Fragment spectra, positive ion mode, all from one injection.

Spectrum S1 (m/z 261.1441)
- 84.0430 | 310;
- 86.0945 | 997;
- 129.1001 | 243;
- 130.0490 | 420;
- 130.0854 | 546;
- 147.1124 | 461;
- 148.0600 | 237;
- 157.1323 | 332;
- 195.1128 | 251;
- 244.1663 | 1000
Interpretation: Ion C11H21N2O5+, likely [M+H]+ of C11H20N2O5; structure open. Estimated probability 0.98. RT 0.4 min.
Peak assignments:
- m/z 84.0430 C4H6NO+
- m/z 130.0490 C5H8NO3+
- m/z 130.0854 C6H12NO2+
- m/z 147.1124 C6H15N2O2+
- m/z 148.0600 C5H10NO4+
- m/z 157.1323 C8H17N2O+
- m/z 195.1128 C10H15N2O2+ loss of CH6O3

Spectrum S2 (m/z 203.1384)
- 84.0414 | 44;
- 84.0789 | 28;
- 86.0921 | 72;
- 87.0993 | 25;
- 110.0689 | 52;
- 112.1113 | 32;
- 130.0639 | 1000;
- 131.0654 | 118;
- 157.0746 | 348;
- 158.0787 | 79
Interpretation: Best ion formula, uncertain: C9H19N2O3+. A better scan would help confirm this. RT 0.4 min.

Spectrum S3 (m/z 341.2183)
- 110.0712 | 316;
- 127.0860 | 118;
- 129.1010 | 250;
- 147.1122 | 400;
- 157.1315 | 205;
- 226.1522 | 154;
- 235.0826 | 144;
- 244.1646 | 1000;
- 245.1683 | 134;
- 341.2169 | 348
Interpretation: [M+H]+ of C16H28N4O4; probably prolylprolyllysine, NCCCCC(NC(=O)C1CCCN1C(=O)C1CCCN1)C(=O)O or a near isomer. Estimated probability 0.75. RT 0.4 min.
Peak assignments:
- m/z 110.0712 C5H8N3+
- m/z 127.0860 C6H11N2O+
- m/z 129.1010 C6H13N2O+
- m/z 147.1122 C6H15N2O2+
- m/z 157.1315 C8H17N2O+
- m/z 226.1522 C11H20N3O2+
- m/z 244.1646 C11H22N3O3+ loss of C5H7NO
- m/z 341.2169 C16H29N4O4+ (precursor)
Possible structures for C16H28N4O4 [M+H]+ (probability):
- 0.25 prolylprolyllysine, NCCCCC(NC(=O)C1CCCN1C(=O)C1CCCN1)C(=O)O
- 0.75 none of these

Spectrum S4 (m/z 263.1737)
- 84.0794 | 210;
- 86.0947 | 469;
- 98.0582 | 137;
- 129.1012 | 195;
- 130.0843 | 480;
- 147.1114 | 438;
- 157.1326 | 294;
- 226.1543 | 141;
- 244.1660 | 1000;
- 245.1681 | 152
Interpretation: Low-mass fragments fit 147.1114 C6H15N2O2+, 86.0947 C5H12N+, 84.0794 C5H10N+. No confident formula. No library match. RT 0.4 min.

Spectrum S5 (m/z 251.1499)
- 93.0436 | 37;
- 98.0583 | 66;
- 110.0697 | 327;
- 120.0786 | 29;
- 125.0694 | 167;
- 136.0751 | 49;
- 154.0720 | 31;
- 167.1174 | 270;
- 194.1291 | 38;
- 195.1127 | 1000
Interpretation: Ion C12H19N4O2+, likely [M+H]+ of C12H18N4O2; structure open. Estimated probability 0.83. RT 0.5 min.
Peak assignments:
- m/z 110.0697 C5H8N3+
- m/z 125.0694 C6H9N2O+
- m/z 136.0751 C8H10NO+
- m/z 167.1174 C9H15N2O+ loss of C3H4N2O
- m/z 195.1127 C10H15N2O2+ loss of C2H4N2
Possible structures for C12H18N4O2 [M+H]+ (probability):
- 0.37 Cyclo(histidyl-leucyl), CC(C)CC1NC(=O)C(Cc2cnc[nH]2)NC1=O
- 0.63 none of these

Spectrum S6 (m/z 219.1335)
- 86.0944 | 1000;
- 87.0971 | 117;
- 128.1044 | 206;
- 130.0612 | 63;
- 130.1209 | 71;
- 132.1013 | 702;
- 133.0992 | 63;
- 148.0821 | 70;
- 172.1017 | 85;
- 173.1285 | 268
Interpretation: Composition C9H19N2O4+; not identified further. A better scan would help confirm this. RT 0.5 min.

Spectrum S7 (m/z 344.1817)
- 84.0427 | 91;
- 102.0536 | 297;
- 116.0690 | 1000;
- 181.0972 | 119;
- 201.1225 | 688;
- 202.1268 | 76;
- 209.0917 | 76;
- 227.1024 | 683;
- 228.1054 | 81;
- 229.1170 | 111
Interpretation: Tentatively Glu-Val-Pro, CC(C)C(NC(=O)C(N)CCC(=O)O)C(=O)N1CCCC1C(=O)O or a related isomer (C15H25N3O6, [M+H]+). Class: Carboxylic acids and derivatives. Estimated probability 0.56. RT 0.6 min.
Peak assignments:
- m/z 84.0427 C4H6NO+
- m/z 102.0536 C4H8NO2+
- m/z 116.0690 C5H10NO2+
- m/z 181.0972 C9H13N2O2+
- m/z 201.1225 C9H17N2O3+
- m/z 209.0917 C10H13N2O3+
- m/z 227.1024 C10H15N2O4+
- m/z 229.1170 C10H17N2O4+
Possible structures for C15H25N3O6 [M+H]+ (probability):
- 0.56 Glu-Val-Pro, CC(C)C(NC(=O)C(N)CCC(=O)O)C(=O)N1CCCC1C(=O)O
- 0.44 none of these

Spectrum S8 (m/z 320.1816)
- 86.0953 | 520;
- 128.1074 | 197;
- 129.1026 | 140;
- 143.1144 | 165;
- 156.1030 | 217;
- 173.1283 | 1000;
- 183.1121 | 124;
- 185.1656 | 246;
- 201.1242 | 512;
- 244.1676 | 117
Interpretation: Best ion formula, uncertain: C13H26N3O6+. Estimated probability 0.55. RT 0.6 min.
Peak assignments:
- m/z 86.0953 C5H12N+
- m/z 128.1074 C7H14NO+
- m/z 129.1026 C6H13N2O+
- m/z 173.1283 C8H17N2O2+
- m/z 183.1121 C9H15N2O2+
Possible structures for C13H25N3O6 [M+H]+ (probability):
- 0.29 Ser-Ile-Thr, CCC(C)C(NC(=O)C(N)CO)C(=O)NC(C(=O)O)C(C)O
- 0.11 Ser-Leu-Thr, CC(C)CC(NC(=O)C(N)CO)C(=O)NC(C(=O)O)C(C)O
- 0.60 none of these

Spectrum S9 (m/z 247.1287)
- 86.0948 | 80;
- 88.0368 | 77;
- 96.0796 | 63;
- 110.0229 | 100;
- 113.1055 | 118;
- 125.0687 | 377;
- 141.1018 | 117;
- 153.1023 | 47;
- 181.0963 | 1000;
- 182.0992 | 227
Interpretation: Tentatively aspartylleucine, CC(C)CC(NC(=O)C(N)CC(=O)O)C(=O)O or a related isomer (C10H18N2O5, [M+H]+). Estimated probability 0.55. RT 0.6 min.
Peak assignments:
- m/z 86.0948 C5H12N+
- m/z 96.0796 C6H10N+
- m/z 110.0229 C5H4NO2+
- m/z 113.1055 C6H13N2+
- m/z 141.1018 C7H13N2O+
- m/z 153.1023 C8H13N2O+ loss of C2H6O4
- m/z 181.0963 C9H13N2O2+ loss of CH6O3

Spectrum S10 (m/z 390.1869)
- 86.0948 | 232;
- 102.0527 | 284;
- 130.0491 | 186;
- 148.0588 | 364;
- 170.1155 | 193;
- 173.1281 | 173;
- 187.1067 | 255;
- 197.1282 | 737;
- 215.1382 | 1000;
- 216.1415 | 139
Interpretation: Tentatively Glu-Leu-Glu, CC(C)CC(NC(=O)C(N)CCC(=O)O)C(=O)NC(CCC(=O)O)C(=O)O or a related isomer (C16H27N3O8, [M+H]+). Estimated probability 0.51. RT 0.6 min.
Peak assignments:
- m/z 86.0948 C5H12N+
- m/z 130.0491 C5H8NO3+
- m/z 148.0588 C5H10NO4+
- m/z 170.1155 C9H16NO2+
- m/z 173.1281 C8H17N2O2+
- m/z 187.1067 C8H15N2O3+
- m/z 197.1282 C10H17N2O2+
- m/z 215.1382 C10H19N2O3+
Possible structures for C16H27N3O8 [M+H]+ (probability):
- 0.21 Glu-Leu-Glu, CC(C)CC(NC(=O)C(N)CCC(=O)O)C(=O)NC(CCC(=O)O)C(=O)O
- 0.79 none of these

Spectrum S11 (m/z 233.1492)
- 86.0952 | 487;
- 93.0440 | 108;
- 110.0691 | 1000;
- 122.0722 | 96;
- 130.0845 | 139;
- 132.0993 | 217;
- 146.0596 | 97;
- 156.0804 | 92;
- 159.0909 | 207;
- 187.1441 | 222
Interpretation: Composition C10H21N2O4+; not identified further. A better scan would help confirm this. RT 0.6 min.

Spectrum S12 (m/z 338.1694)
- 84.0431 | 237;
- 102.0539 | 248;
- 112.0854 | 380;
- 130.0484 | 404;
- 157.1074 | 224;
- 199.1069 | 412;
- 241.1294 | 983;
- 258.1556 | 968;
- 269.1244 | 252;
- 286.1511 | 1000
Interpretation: Low-mass fragments fit 102.0539 C4H8NO2+. No confident formula. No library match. RT 0.7 min.

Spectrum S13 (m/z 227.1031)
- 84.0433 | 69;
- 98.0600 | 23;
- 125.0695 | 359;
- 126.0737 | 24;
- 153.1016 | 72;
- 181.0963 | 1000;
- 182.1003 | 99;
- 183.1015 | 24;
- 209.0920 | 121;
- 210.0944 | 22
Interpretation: Tentatively Cyclo(Pro-Glu), O=C(O)CCC1NC(=O)C2CCCN2C1=O or a related isomer (C10H14N2O4, [M+H]+). Class: Carboxylic acids and derivatives. Estimated probability 0.54. RT 0.7 min.
Peak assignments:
- m/z 84.0433 C4H6NO+
- m/z 125.0695 C6H9N2O+
- m/z 153.1016 C8H13N2O+ loss of C2H2O3
- m/z 181.0963 C9H13N2O2+ loss of CH2O2
- m/z 209.0920 C10H13N2O3+ loss of H2O
Possible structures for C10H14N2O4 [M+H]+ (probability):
- 0.54 Cyclo(Pro-Glu), O=C(O)CCC1NC(=O)C2CCCN2C1=O
- 0.04 CC(C(=O)O)N1CC(=O)N2CCCC2C1=O
- 0.42 none of these

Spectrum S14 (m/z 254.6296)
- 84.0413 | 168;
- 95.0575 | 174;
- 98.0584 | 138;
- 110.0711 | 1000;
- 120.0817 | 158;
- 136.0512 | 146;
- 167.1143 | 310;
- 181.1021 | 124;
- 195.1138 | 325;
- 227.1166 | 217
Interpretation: No confident formula. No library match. RT 0.7 min.

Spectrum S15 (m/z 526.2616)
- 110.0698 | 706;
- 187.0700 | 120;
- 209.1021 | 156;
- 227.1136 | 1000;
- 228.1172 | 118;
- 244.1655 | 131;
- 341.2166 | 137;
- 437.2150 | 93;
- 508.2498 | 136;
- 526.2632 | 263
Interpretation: Tentatively CC(C)CC(NC(=O)CNC(=O)C(N)CCC(=O)O)C(=O)NC(Cc1cnc[nH]1)C(=O)NC(C)C(=O)O or a related isomer (C22H35N7O8, [M+H]+). Class: Polypeptides. Estimated probability 0.52. RT 0.8 min.
Peak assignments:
- m/z 110.0698 C5H8N3+
- m/z 187.0700 C7H11N2O4+
- m/z 227.1136 C9H15N4O3+
- m/z 244.1655 C11H22N3O3+
- m/z 508.2498 C22H34N7O7+ loss of H2O
- m/z 526.2632 C22H36N7O8+ (precursor)
Possible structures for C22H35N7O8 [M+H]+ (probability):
- 0.24 CC(C)CC(NC(=O)CNC(=O)C(N)CCC(=O)O)C(=O)NC(Cc1cnc[nH]1)C(=O)NC(C)C(=O)O
- 0.03 CCC(C)C(NC(=O)CNC(=O)C(N)CCC(=O)O)C(=O)NC(Cc1cnc[nH]1)C(=O)NC(C)C(=O)O (in silico)
- 0.73 none of these

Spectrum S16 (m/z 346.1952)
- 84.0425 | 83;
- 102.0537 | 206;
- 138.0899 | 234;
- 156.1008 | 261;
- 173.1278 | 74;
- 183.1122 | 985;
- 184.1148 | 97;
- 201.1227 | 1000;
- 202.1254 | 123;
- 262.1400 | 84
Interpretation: Ion C15H28N3O6+, likely [M+H]+ of C15H27N3O6; structure open. Estimated probability 0.85. RT 0.9 min.
Peak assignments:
- m/z 102.0537 C4H8NO2+
- m/z 138.0899 C8H12NO+
- m/z 156.1008 C8H14NO2+
- m/z 173.1278 C8H17N2O2+
- m/z 183.1122 C9H15N2O2+
- m/z 201.1227 C9H17N2O3+
Possible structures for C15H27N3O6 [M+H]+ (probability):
- 0.47 Glu-Val-Val, CC(C)C(NC(=O)C(NC(=O)C(N)CCC(=O)O)C(C)C)C(=O)O
- 0.53 none of these

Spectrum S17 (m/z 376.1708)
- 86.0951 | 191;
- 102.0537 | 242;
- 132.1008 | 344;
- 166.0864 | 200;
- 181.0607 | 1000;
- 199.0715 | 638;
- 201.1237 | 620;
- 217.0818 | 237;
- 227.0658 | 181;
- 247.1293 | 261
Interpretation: Tentatively Glu-Asp-Leu, CC(C)CC(NC(=O)C(CC(=O)O)NC(=O)C(N)CCC(=O)O)C(=O)O or a related isomer (C15H25N3O8, [M+H]+). Class: Polypeptides. Estimated probability 0.50. RT 0.9 min.
Peak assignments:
- m/z 86.0951 C5H12N+
- m/z 102.0537 C4H8NO2+
- m/z 132.1008 C6H14NO2+
- m/z 166.0864 C9H12NO2+
- m/z 181.0607 C8H9N2O3+
- m/z 199.0715 C8H11N2O4+
- m/z 201.1237 C9H17N2O3+
- m/z 217.0818 C8H13N2O5+
- m/z 227.0658 C9H11N2O5+
- m/z 247.1293 C10H19N2O5+
Possible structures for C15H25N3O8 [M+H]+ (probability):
- 0.18 Glu-Asp-Leu, CC(C)CC(NC(=O)C(CC(=O)O)NC(=O)C(N)CCC(=O)O)C(=O)O
- 0.08 Glu-Asp-Ile, CCC(C)C(NC(=O)C(CC(=O)O)NC(=O)C(N)CCC(=O)O)C(=O)O
- 0.74 none of these

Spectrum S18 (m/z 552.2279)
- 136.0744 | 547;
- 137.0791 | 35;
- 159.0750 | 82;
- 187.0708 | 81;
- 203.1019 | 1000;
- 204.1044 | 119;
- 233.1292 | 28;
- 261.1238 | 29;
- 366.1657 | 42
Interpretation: Tentatively CC(NC(=O)C(N)CC(=O)O)C(=O)NC(Cc1ccc(O)cc1)C(=O)N1CCCC1C(=O)NC(CO)C(=O)O or a related isomer (C24H33N5O10, [M+H]+). Class: Polypeptides. Estimated probability 0.55. RT 1.1 min.
Peak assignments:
- m/z 136.0744 C8H10NO+
- m/z 159.0750 C6H11N2O3+
- m/z 187.0708 C7H11N2O4+
- m/z 203.1019 C8H15N2O4+
Possible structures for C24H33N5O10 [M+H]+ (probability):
- 0.55 CC(NC(=O)C(N)CC(=O)O)C(=O)NC(Cc1ccc(O)cc1)C(=O)N1CCCC1C(=O)NC(CO)C(=O)O
- 0.45 none of these

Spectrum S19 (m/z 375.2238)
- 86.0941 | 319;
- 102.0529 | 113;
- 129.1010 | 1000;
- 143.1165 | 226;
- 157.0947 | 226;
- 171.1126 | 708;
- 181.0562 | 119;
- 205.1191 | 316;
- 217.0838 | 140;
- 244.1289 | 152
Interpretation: Ion C16H31N4O6+, likely [M+H]+ of C16H30N4O6; structure open. Estimated probability 0.77. RT 1.1 min.
Peak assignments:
- m/z 129.1010 C6H13N2O+
- m/z 143.1165 C7H15N2O+
- m/z 171.1126 C8H15N2O2+
- m/z 217.0838 C13H13O3+
- m/z 244.1289 C10H18N3O4+

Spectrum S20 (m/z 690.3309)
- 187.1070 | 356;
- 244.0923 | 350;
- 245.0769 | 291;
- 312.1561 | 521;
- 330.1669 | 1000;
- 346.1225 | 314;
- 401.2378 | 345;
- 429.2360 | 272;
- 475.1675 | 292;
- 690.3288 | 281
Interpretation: Ion C28H48N7O13+, likely [M+H]+ of C28H47N7O13; structure open. Estimated probability 0.81. RT 1.2 min.
Peak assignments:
- m/z 187.1070 C8H15N2O3+
- m/z 475.1675 C18H27N4O11+
- m/z 690.3288 C28H48N7O13+ (precursor)

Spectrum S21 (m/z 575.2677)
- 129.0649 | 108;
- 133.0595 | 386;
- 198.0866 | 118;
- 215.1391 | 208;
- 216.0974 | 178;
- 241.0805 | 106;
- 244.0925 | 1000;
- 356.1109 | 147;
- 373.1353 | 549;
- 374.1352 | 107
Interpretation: Best ion formula, uncertain: C23H39N6O11+. Estimated probability 0.67. RT 1.2 min.
Peak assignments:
- m/z 129.0649 C5H9N2O2+
- m/z 133.0595 C4H9N2O3+
- m/z 198.0866 C8H12N3O3+
- m/z 215.1391 C10H19N2O3+
- m/z 216.0974 C8H14N3O4+
- m/z 244.0925 C9H14N3O5+
- m/z 373.1353 C14H21N4O8+

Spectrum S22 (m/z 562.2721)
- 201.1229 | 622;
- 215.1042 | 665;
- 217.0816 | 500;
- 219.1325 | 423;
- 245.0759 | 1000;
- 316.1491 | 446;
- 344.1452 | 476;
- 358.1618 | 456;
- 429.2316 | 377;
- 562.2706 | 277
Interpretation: Ion C23H40N5O11+, likely [M+H]+ of C23H39N5O11; structure open. Estimated probability 0.78. RT 1.2 min.
Peak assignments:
- m/z 201.1229 C9H17N2O3+
- m/z 217.0816 C8H13N2O5+
- m/z 219.1325 C9H19N2O4+
- m/z 245.0759 C9H13N2O6+
- m/z 316.1491 C13H22N3O6+
- m/z 344.1452 C14H22N3O7+
- m/z 562.2706 C23H40N5O11+ (precursor)

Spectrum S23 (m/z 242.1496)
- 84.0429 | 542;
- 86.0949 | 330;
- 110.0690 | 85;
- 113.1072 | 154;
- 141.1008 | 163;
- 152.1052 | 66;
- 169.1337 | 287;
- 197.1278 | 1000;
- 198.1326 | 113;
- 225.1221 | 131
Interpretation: Tentatively CC(C)CC1NC(=O)C(CCC(N)=O)NC1=O or a related isomer (C11H19N3O3, [M+H]+). Class: Carboxylic acids and derivatives. Estimated probability 0.50. RT 1.3 min.
Peak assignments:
- m/z 84.0429 C4H6NO+
- m/z 86.0949 C5H12N+
- m/z 113.1072 C6H13N2+
- m/z 141.1008 C7H13N2O+
- m/z 152.1052 C9H14NO+ loss of C2H6N2O2
- m/z 169.1337 C9H17N2O+ loss of C2H3NO2
- m/z 197.1278 C10H17N2O2+ loss of CH3NO
- m/z 225.1221 C11H17N2O3+ loss of NH3
Possible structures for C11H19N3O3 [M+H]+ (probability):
- 0.50 CC(C)CC1NC(=O)C(CCC(N)=O)NC1=O
- 0.04 3-(5-butan-2-yl-3,6-dioxopiperazin-2-yl)propanamide, CCC(C)C1NC(=O)C(CCC(N)=O)NC1=O (in silico)
- 0.46 none of these

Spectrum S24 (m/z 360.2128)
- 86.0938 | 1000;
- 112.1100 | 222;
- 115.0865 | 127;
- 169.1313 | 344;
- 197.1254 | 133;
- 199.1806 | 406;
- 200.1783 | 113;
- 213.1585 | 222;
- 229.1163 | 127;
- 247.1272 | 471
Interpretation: Ion C16H30N3O6+, likely [M+H]+ of C16H29N3O6; structure open. Estimated probability 0.72. RT 1.3 min.
Peak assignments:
- m/z 115.0865 C5H11N2O+
- m/z 169.1313 C9H17N2O+
- m/z 199.1806 C11H23N2O+
- m/z 213.1585 C11H21N2O2+
- m/z 229.1163 C10H17N2O4+
- m/z 247.1272 C10H19N2O5+
Possible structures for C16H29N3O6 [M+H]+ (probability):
- 0.14 Leu-Leu-Asp, CC(C)CC(N)C(=O)NC(CC(C)C)C(=O)NC(CC(=O)O)C(=O)O
- 0.08 Leu-Ile-Asp, CCC(C)C(NC(=O)C(N)CC(C)C)C(=O)NC(CC(=O)O)C(=O)O
- 0.07 Leu-Asp-Leu, CC(C)CC(N)C(=O)NC(CC(=O)O)C(=O)NC(CC(C)C)C(=O)O
- 0.06 Ile-Leu-Asp, CCC(C)C(N)C(=O)NC(CC(C)C)C(=O)NC(CC(=O)O)C(=O)O
- 0.06 Leu-Glu-Val, CC(C)CC(N)C(=O)NC(CCC(=O)O)C(=O)NC(C(=O)O)C(C)C
- 0.59 none of these

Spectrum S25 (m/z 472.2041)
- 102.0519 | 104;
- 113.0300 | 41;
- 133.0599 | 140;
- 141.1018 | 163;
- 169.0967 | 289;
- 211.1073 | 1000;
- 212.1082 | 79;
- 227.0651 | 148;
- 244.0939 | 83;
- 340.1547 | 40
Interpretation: Best ion formula, uncertain: C19H30N5O9+. Estimated probability 0.59. RT 1.3 min.
Peak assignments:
- m/z 133.0599 C4H9N2O3+
- m/z 141.1018 C7H13N2O+
- m/z 169.0967 C8H13N2O2+
- m/z 211.1073 C10H15N2O3+
- m/z 227.0651 C9H11N2O5+

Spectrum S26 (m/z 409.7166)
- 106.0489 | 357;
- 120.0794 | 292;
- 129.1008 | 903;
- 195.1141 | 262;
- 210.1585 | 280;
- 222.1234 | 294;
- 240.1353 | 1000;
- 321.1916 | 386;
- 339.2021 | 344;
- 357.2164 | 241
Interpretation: Low-mass fragments fit 106.0489 C3H8NO3+. No confident formula. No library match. RT 1.3 min.

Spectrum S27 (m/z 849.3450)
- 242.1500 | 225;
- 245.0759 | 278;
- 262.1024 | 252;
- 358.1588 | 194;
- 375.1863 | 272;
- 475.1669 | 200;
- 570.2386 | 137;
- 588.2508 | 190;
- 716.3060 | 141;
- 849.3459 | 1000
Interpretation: Best ion formula, uncertain: C33H53N8O18+. Estimated probability 0.67. RT 1.4 min.

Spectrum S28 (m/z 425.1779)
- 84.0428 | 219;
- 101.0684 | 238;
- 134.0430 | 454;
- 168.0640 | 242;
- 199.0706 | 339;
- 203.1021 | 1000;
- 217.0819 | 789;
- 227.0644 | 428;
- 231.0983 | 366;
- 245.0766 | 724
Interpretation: No confident formula. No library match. RT 1.4 min.

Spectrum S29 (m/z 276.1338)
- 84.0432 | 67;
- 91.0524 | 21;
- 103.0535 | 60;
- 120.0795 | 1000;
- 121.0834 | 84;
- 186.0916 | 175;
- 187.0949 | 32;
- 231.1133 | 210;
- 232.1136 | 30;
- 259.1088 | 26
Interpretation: Tentatively Cyclo(S-Phe-S-Gln), NC(=O)CCC1NC(=O)C(Cc2ccccc2)NC1=O or a related isomer (C14H17N3O3, [M+H]+). Class: Carboxylic acids and derivatives. Estimated probability 0.66. RT 1.4 min.
Peak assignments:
- m/z 84.0432 C4H6NO+
- m/z 103.0535 C8H7+
- m/z 120.0795 C8H10N+
- m/z 186.0916 C12H12NO+ loss of C2H6N2O2
- m/z 231.1133 C13H15N2O2+ loss of CH3NO
Possible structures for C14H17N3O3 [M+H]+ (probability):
- 0.66 Cyclo(S-Phe-S-Gln), NC(=O)CCC1NC(=O)C(Cc2ccccc2)NC1=O
- 0.34 none of these

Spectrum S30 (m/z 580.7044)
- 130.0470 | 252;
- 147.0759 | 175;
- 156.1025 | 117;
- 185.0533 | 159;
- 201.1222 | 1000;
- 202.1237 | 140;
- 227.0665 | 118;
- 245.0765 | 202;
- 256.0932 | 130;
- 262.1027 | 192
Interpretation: Low-mass fragments fit 156.1025 C8H14NO2+. No confident formula. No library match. RT 1.4 min.

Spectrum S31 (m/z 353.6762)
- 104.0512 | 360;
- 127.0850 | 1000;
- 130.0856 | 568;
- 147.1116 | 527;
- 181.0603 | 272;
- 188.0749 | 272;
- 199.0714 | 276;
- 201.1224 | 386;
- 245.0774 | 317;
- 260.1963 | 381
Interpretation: No confident formula. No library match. RT 1.5 min.

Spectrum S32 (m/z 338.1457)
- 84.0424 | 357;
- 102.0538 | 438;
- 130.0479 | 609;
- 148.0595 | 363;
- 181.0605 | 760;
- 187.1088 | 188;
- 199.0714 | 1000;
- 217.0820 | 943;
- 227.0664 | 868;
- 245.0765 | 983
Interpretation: Low-mass fragments fit 102.0538 C4H8NO2+. No confident formula. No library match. RT 1.5 min.

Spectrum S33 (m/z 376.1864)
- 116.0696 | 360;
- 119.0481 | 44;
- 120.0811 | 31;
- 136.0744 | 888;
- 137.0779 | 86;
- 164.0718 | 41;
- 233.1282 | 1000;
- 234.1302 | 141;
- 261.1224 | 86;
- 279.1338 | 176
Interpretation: Tentatively Pro-Tyr-Pro, O=C(NC(Cc1ccc(O)cc1)C(=O)N1CCCC1C(=O)O)C1CCCN1 or a related isomer (C19H25N3O5, [M+H]+). Class: Polypeptides. Estimated probability 0.64. RT 1.5 min.
Peak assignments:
- m/z 116.0696 C5H10NO2+
- m/z 119.0481 C8H7O+
- m/z 136.0744 C8H10NO+
- m/z 233.1282 C13H17N2O2+
- m/z 261.1224 C14H17N2O3+
- m/z 279.1338 C14H19N2O4+ loss of C5H7NO
Possible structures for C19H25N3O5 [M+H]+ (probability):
- 0.64 Pro-Tyr-Pro, O=C(NC(Cc1ccc(O)cc1)C(=O)N1CCCC1C(=O)O)C1CCCN1
- 0.08 Tyr-Pro-Pro, NC(Cc1ccc(O)cc1)C(=O)N1CCCC1C(=O)N1CCCC1C(=O)O
- 0.28 none of these

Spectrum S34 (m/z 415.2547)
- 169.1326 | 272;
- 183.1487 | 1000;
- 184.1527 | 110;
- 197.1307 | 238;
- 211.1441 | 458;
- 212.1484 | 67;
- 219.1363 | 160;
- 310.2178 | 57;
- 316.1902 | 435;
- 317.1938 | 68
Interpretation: Ion C19H35N4O6+, likely [M+H]+ of C19H34N4O6; structure open. Class: Polypeptides. Estimated probability 0.90. RT 1.5 min.
Peak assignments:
- m/z 169.1326 C9H17N2O+
- m/z 183.1487 C10H19N2O+
- m/z 197.1307 C15H17+
- m/z 211.1441 C11H19N2O2+
- m/z 219.1363 C14H19O2+

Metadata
Sample origin: Staphylococcus aureus
Instrument: impact
Strain: D592
Medium: CA-MHB
Method: positive polarity, MS2
Time: 3.00 h
Data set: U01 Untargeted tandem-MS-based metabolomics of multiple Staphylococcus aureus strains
